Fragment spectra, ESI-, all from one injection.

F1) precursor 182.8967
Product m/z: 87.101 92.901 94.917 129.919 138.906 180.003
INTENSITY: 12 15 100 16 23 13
Reads as inorganic or metal-containing ion. tR 6 s. Collision energy 35.

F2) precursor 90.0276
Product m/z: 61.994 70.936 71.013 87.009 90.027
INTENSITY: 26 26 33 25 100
Best ion formula, uncertain: C3H5O3-. What was isolated is the M+1 isotope of that ion. tR 22 s. Collision energy 35.

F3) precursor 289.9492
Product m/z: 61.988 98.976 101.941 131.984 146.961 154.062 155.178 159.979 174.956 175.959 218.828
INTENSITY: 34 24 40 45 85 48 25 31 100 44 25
Reads as inorganic or metal-containing ion. The spectrum may be mixed. tR 32 s. Collision energy 35.

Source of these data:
Organism: Homo sapiens
MS platform: Thermo Fusion Tribrid Orbitrap
Study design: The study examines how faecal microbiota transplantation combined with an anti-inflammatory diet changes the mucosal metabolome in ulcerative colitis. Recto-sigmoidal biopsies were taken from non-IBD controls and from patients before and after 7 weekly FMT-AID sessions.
Material: colon biopsy
Clinical group: non-IBD control
Treatment: none (non-IBD control)
Sample: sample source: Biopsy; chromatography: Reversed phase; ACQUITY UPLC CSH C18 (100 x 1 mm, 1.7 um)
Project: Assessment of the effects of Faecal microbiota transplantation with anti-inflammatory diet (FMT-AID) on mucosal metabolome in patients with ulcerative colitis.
